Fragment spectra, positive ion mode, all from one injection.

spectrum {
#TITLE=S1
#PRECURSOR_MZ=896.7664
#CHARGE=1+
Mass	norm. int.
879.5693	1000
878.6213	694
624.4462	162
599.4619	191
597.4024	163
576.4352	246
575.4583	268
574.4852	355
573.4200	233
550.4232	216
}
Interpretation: Best ion formula, uncertain: C57H102NO6+. This scan alone may not settle the call. Some main peaks are unassigned, so the spectrum may be mixed. RT = 21.0 min

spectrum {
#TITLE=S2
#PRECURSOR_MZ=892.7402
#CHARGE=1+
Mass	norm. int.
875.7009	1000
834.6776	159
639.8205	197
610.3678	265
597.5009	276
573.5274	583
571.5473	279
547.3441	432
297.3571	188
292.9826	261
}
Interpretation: Best ion formula, uncertain: C57H98NO6+. RT = 20.3 min

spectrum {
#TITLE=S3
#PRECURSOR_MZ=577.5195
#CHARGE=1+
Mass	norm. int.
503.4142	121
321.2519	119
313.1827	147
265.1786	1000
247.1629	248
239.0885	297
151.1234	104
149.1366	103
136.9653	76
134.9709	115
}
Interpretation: Best ion formula, uncertain: C37H69O4+. RT = 20.5 min

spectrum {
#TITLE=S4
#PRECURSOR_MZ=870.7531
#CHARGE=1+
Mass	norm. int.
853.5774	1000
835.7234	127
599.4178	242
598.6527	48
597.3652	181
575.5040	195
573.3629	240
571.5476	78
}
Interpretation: Best ion formula, uncertain: C55H100NO6+. Some main peaks are unassigned, so the spectrum may be mixed. RT = 21.0 min

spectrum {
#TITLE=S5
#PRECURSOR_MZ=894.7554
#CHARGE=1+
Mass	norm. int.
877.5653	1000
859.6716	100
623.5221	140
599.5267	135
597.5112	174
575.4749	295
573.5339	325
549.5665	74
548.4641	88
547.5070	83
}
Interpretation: Best ion formula, uncertain: C57H100NO6+. Some main peaks are unassigned, so the spectrum may be mixed. RT = 20.6 min

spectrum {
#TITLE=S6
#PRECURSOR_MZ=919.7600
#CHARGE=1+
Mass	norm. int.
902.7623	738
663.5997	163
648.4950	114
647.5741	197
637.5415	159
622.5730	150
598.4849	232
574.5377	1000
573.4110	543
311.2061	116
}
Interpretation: Best ion formula, uncertain: C59H100NO6+. The selected precursor is its M+1 isotope peak. Estimated probability 0.71. RT = 20.6 min

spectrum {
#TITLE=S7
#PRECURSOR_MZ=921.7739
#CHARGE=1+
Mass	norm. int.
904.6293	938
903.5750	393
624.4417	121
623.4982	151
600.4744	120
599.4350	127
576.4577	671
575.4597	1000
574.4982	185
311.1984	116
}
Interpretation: Best ion formula, uncertain: C59H102NO6+. The selected precursor is its M+1 isotope peak. Estimated probability 0.53. RT = 20.9 min

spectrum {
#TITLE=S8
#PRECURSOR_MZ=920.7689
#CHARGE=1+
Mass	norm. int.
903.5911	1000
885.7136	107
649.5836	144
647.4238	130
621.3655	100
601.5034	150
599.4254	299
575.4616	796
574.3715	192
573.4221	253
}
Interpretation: Best ion formula, uncertain: C59H102NO6+. Some main peaks are unassigned, so the spectrum may be mixed. RT = 20.8 min

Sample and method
Organism: Mus musculus
Mass spectrometer: LTQ-FT Thermo Scientific
Method: TG positive mode LC-MS, LTQ ion trap
Treatment: fed high-fat diet
Genotype: wild type
Material: hepatocyte lipid droplets
Study: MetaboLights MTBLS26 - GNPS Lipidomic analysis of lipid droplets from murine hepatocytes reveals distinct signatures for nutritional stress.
